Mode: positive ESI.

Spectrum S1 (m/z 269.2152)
[67.053] 97 [C5H7+]; [81.069] 88 [C6H9+]; [93.070] 100 [C7H9+]; [95.087] 80 [C7H11+]; [108.087] 35; [109.102] 65 [C8H13+]; [111.118] 39 [C8H15+]; [119.085] 38 [C9H11+];
[135.117] 64 [C10H15+]; [145.104] 30; [159.117] 43; [170.111] 59; [175.147] 53 [C13H19+ (C3H10O3 lost)]; [185.045] 37; [190.944] 36; [192.936] 34;
[205.983] 52; [218.934] 78; [223.204] 69; [233.189] 50 [C16H25O+ (2 H2O lost)]; [236.932] 34; [237.009] 38
Result: Tentative composition C16H29O3+. A better scan would help confirm this. (p = 0.76). Eluted at 14.9 min.
Possible structures for C16H28O3 [M+H]+ (probability): COC(C)(C)CCCC(C)CC=CC(C)=CC(=O)O, p=23%; 3-oxo-2-pentyl-cyclopentanehexanoic acid, CCCCCC1C(=O)CCC1CCCCCC(=O)O, p=4%; 8-(3,5-dimethylcyclohexyl)-1,4-dioxaspiro[4.5]decan-8-ol, CC1CC(C)CC(C2(O)CCC3(CC2)OCCO3)C1, p=4%; not listed, p=69%

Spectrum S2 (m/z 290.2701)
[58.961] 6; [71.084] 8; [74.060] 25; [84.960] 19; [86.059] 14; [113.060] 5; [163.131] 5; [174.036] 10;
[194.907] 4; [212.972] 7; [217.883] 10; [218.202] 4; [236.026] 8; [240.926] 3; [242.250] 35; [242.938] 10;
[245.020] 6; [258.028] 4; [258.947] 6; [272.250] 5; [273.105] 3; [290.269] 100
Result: Not annotated. Eluted at 14.9 min.

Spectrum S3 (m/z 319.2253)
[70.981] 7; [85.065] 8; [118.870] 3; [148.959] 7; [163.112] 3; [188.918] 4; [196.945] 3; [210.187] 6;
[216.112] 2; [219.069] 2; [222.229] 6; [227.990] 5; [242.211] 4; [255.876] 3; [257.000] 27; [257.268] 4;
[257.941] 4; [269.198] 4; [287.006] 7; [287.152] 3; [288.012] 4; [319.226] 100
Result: Composition C18H32NaO3+; not identified further. This ion alone may not settle the call. Eluted at 15.0 min.

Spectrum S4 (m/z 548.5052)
[57.071] 8 [C4H9+]; [71.084] 3; [90.986] 8; [102.067] 7; [107.048] 100 [C7H7O+]; [133.091] 8; [148.979] 2; [149.060] 85 [C9H9O2+];
[163.108] 7; [167.069] 24; [205.114] 3; [319.191] 4; [346.975] 6; [347.132] 4; [381.013] 5; [419.355] 22 [C27H47O3+];
[452.988] 7; [461.922] 7; [482.919] 3; [499.031] 7
Result: Likely Irganox 1076, CCCCCCCCCCCCCCCCCCOC(=O)CCc1cc(C(C)(C)C)c(O)c(C(C)(C)C)c1 or a close isomer (C35H62O3, [M+NH4]+). (p = 0.79). Eluted at 15.0 min.
Possible structures for C35H62O3 [M+NH4]+ (probability): Irganox 1076, CCCCCCCCCCCCCCCCCCOC(=O)CCc1cc(C(C)(C)C)c(O)c(C(C)(C)C)c1, p=79%; not listed, p=21%

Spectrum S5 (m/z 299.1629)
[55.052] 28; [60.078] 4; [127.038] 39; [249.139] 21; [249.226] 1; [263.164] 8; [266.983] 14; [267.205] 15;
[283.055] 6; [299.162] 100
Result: Tentative composition C17H24NaO3+. This ion alone may not settle the call. Eluted at 15.1 min.

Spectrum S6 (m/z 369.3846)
[57.070] 12 [C4H9+]; [60.079] 7; [71.084] 5; [74.093] 3; [85.100] 3 [C6H13+]; [123.078] 2; [130.160] 38 [C8H20N+]; [140.145] 2 [C9H18N+];
[151.143] 2; [194.940] 2; [214.253] 28 [C14H32N+]; [263.062] 2; [275.922] 2; [305.234] 3; [318.904] 2; [318.942] 2;
[320.029] 3; [323.198] 2; [337.191] 2; [337.256] 3; [338.191] 3; [369.385] 100 [C23H49N2O+ precursor]
Result: Tentative composition C23H49N2O+. A better scan would help confirm this. (p = 0.69). Eluted at 15.1 min.

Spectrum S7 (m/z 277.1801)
[55.054] 5 [C4H7+]; [57.070] 23 [C4H9+]; [60.081] 12; [84.960] 9; [147.045] 18 [C9H7O2+]; [159.118] 8 [C12H15+]; [165.056] 5 [C9H9O3+]; [173.136] 10;
[179.104] 5; [183.117] 4 [C14H15+ (C3H10O3 lost)]; [203.104] 12; [213.053] 8; [226.907] 16; [231.069] 5; [235.171] 100 [C15H23O2+ (C2H2O lost)]; [241.054] 5;
[244.928] 6; [244.960] 7; [245.074] 4; [259.170] 8 [C17H23O2+ (H2O lost)]; [261.144] 11; [277.182] 97 [C17H25O3+ precursor]
Result: Tentative composition C17H25O3+. (p = 0.87). Eluted at 15.1 min.

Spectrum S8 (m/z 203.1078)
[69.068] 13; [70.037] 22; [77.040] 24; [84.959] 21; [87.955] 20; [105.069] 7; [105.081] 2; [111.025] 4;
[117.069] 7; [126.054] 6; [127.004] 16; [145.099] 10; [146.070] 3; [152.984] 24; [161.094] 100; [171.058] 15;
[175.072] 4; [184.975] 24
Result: Composition C13H15O2+; not identified further. A better scan would help confirm this. Much of the strong signal is not assigned to this ion. Eluted at 15.1 min.

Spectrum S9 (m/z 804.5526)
[72.079] 7; [86.096] 14 [C5H12N+]; [87.098] 6; [146.983] 24 [C2H5NaO4P+]; [147.117] 11 [C11H15+]; [149.129] 5; [184.073] 14; [185.159] 12;
[315.206] 11; [414.270] 6; [479.333] 8; [560.247] 8; [621.483] 45; [622.509] 6; [677.852] 11; [709.327] 5;
[716.790] 8; [742.549] 5; [745.481] 69 [C41H71NaO8P+ (C3H9N lost)]; [746.482] 5; [791.397] 8; [804.551] 100 [C44H80NNaO8P+ precursor]
Result: A weak lead: PC 36:4, C44H80NO8P, [M+Na]+. (p = 0.58). Eluted at 15.1 min.

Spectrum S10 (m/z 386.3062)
[57.068] 2; [61.037] 4; [86.096] 8; [121.098] 3; [124.999] 3; [135.080] 22 [C9H11O+]; [149.096] 2; [191.143] 100 [C13H19O+];
[293.180] 15; [295.196] 36; [307.900] 2; [318.913] 2
Result: Tentatively 2,2'-Methylenebis(6-tert-butyl-4-ethylphenol), CCc1cc(Cc2cc(CC)cc(C(C)(C)C)c2O)c(O)c(C(C)(C)C)c1 or a related isomer (C25H36O2, [M+NH4]+). Likely class: Benzene and substituted derivatives. (p = 0.64). Eluted at 15.2 min.
Possible structures for C25H36O2 [M+NH4]+ (probability): 2,2'-Methylenebis(6-tert-butyl-4-ethylphenol), CCc1cc(Cc2cc(CC)cc(C(C)(C)C)c2O)c(O)c(C(C)(C)C)c1, p=32%; COc1c(Cc2cc(C)cc(C(C)(C)C)c2OC)cc(C)cc1C(C)(C)C, p=16%; not listed, p=52%

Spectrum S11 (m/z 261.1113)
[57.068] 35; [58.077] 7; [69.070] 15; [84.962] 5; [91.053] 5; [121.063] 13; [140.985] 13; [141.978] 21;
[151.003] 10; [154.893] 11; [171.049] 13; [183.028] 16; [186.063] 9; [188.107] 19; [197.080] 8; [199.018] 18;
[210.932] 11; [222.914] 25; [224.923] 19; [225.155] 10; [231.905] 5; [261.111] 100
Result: Not annotated. Eluted at 15.2 min.

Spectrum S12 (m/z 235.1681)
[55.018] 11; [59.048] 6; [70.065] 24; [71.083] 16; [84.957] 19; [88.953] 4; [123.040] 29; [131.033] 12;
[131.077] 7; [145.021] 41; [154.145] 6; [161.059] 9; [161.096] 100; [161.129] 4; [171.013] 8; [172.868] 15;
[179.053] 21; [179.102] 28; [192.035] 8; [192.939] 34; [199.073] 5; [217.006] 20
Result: No confident match or formula. Eluted at 15.2 min.

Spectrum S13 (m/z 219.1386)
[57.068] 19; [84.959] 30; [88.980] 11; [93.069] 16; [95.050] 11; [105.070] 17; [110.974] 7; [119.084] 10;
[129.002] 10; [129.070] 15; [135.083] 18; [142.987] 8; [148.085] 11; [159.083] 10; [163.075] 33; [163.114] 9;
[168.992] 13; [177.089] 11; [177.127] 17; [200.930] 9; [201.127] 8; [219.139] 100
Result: Tentative composition C14H19O2+. Eluted at 15.2 min.

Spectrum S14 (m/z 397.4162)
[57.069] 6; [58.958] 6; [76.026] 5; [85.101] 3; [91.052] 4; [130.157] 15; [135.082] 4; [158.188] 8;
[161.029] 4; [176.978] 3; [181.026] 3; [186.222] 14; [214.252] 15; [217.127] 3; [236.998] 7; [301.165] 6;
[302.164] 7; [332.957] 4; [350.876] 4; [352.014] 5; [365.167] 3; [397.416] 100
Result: Tentative composition C25H53N2O+. Eluted at 15.3 min.

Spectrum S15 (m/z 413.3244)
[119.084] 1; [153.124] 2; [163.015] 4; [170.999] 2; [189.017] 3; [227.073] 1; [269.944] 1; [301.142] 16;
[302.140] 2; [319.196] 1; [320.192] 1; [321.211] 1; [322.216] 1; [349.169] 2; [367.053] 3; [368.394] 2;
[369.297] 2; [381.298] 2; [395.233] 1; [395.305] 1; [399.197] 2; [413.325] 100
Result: Composition C22H46NaO5+; not identified further. This ion alone may not settle the call. Eluted at 15.3 min.

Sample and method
Mass spectrometer: 6545 Q-TOF LC/MS
Study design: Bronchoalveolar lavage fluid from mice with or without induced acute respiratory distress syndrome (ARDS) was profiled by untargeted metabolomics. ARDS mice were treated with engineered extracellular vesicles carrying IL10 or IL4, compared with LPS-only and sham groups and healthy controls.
Sample: run type: blank
Study: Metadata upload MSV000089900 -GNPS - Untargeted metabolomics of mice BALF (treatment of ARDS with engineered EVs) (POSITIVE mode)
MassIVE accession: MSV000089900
